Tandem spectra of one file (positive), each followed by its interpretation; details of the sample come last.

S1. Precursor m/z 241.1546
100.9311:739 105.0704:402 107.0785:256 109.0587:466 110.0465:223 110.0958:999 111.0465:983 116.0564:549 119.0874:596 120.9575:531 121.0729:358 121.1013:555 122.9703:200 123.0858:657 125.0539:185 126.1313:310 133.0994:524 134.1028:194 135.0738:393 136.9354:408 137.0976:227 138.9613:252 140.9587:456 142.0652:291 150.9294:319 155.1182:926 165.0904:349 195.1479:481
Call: Tentative composition C12H21N2O3+. Much of the strong signal is not assigned to this ion. RT 194 s.

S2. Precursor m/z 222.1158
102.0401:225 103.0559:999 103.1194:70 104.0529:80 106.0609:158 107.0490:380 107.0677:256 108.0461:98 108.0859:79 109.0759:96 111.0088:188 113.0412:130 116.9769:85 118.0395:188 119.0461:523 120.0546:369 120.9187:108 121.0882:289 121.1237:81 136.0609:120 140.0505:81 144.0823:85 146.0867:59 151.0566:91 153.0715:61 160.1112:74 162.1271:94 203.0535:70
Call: Not annotated. RT 219 s.

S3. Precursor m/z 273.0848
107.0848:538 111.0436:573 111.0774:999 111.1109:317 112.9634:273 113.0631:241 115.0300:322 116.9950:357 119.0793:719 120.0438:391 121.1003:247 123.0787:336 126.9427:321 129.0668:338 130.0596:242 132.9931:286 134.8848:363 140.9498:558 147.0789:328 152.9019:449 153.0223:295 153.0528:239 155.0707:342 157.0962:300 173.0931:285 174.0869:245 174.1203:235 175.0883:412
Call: Tentative composition C12H14N2NaO4+. RT 223 s.

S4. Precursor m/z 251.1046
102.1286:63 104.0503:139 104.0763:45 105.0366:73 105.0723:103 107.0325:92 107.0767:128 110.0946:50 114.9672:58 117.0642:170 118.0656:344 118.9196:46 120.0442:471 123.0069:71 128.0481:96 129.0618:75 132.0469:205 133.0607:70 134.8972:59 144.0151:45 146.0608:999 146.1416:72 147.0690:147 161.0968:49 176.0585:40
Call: Ranked ion formulas (unconfirmed): C9H19N2O4S+ (72% of fragment height). Low-mass fragments fit 118.0656 C8H8N+, 104.0503 C7H6N+. RT 187 s.

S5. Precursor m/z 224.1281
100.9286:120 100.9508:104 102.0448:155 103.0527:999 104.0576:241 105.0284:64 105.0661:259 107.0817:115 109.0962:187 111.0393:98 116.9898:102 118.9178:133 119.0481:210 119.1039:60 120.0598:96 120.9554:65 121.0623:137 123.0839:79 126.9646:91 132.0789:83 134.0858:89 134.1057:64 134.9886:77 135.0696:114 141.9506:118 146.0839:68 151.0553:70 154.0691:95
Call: Tentative composition C12H18NO3+. Much of the strong signal is not assigned to this ion. RT 205 s.

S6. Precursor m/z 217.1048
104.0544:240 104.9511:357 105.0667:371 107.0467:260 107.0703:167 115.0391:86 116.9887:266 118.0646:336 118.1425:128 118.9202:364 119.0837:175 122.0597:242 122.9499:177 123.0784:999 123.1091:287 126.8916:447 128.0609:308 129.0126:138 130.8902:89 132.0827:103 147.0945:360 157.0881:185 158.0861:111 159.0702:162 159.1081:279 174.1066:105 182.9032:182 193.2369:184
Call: Low-mass fragments fit 107.0703 C4H11O3+. RT 221 s.

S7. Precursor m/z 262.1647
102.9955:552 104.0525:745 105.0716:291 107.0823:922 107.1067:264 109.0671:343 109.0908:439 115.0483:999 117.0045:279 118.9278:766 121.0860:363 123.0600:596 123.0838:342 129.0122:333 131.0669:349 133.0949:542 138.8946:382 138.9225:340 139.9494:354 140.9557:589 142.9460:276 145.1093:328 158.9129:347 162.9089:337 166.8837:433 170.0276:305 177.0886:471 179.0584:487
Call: Low-mass fragments fit 121.0860 C5H13O3+. RT 252 s.

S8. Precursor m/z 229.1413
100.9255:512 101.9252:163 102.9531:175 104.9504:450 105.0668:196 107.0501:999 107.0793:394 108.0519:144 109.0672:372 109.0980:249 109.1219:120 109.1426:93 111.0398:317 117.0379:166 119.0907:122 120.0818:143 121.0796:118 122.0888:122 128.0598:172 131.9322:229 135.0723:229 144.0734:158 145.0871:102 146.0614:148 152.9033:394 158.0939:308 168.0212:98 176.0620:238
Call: Unassigned. RT 226 s.

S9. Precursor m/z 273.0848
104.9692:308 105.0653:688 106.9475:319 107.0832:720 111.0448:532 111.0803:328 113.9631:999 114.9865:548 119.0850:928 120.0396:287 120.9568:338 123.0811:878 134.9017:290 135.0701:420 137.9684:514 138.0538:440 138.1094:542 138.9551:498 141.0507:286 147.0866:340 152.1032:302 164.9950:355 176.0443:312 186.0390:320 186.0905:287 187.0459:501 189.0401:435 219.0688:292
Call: Tentative composition C12H14N2NaO4+. RT 196 s.

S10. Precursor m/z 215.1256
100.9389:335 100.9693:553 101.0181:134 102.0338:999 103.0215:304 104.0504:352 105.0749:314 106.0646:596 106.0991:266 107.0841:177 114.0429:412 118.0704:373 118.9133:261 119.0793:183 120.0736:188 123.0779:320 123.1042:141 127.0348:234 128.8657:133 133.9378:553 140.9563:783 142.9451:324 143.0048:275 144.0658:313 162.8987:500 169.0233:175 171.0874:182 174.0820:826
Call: Low-mass fragments fit 144.0658 C6H10NO3+. RT 242 s.

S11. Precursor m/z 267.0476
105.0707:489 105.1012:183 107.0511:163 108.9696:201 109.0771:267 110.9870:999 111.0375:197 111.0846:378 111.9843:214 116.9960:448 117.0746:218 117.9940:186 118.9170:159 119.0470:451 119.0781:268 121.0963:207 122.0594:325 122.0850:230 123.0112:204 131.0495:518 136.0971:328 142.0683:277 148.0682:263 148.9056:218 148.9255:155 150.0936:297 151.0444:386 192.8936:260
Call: Not annotated. RT 190 s.

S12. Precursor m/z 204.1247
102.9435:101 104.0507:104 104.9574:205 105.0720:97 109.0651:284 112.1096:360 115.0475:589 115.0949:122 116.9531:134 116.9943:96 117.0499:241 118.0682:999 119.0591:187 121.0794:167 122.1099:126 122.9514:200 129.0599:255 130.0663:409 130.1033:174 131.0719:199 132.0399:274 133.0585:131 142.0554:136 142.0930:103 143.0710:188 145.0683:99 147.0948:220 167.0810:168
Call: Low-mass fragments fit 143.0710 C7H11O3+. RT 191 s.

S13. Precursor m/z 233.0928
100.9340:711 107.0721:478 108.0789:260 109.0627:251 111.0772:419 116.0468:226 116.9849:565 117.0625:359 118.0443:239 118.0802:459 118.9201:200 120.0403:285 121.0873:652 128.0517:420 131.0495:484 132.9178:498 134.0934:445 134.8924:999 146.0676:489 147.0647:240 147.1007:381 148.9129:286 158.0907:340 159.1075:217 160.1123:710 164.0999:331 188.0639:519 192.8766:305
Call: Tentative composition C12H13N2O3+. This scan alone may not settle the call. Much of the strong signal is not assigned to this ion. RT 199 s.

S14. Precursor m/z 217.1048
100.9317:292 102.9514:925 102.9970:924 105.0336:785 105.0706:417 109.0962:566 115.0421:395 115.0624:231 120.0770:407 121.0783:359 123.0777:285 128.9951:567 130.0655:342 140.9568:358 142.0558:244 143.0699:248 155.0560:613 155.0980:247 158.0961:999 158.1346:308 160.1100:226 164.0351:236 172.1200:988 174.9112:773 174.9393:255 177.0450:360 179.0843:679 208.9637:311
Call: Low-mass fragments fit 105.0706 C8H9+. RT 185 s.

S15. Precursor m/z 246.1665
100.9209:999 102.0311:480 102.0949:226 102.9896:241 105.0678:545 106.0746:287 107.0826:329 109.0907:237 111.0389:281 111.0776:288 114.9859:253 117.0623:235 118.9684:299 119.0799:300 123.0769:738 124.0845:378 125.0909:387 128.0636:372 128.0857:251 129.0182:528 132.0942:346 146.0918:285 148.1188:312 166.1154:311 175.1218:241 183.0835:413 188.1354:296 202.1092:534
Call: No confident match or formula. RT 180 s.

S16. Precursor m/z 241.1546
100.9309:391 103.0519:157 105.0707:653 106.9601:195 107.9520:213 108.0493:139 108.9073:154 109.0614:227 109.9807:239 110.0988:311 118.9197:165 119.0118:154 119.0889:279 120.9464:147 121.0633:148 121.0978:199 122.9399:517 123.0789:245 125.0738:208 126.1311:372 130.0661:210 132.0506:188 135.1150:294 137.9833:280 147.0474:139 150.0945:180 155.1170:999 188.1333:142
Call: Tentative composition C12H21N2O3+. Much of the strong signal is not assigned to this ion. RT 229 s.

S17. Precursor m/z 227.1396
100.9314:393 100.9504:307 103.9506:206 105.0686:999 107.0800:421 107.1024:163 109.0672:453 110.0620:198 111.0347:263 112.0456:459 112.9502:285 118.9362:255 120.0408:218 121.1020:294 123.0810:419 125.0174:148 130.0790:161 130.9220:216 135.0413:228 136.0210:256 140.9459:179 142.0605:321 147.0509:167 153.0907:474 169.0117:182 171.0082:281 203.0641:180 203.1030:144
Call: Tentative composition C11H19N2O3+. Much of the strong signal is not assigned to this ion. RT 183 s.

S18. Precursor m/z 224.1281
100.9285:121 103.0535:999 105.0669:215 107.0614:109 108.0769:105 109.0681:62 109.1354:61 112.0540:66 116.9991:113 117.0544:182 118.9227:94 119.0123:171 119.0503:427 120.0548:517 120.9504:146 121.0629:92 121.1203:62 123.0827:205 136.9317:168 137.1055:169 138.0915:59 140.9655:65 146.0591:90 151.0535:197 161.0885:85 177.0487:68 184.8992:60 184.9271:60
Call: Ion formula C12H18NO3+; adduct and structure open. RT 232 s.

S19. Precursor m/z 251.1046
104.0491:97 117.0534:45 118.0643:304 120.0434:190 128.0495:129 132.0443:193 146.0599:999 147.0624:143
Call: Tentative composition C12H15N2O4+. Confidence 0.73. RT 214 s.
Peaks:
  104.0491 C7H6N+
  117.0534 C5H9O3+
  118.0643 C8H8N+
  120.0434 C7H6NO+
  128.0495 C9H6N+
  132.0443 C8H6NO+
  146.0599 C9H8NO+

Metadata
Listed for the study as a whole: rat, mouse
Acquired on: 6530 QTOF/MS
Preparation in this study: Plasma samples from orally dosed animals analysed by LC-MS/MS on an Agilent 6530 QTOF.
Material: plasma
Time: 4 h
Project: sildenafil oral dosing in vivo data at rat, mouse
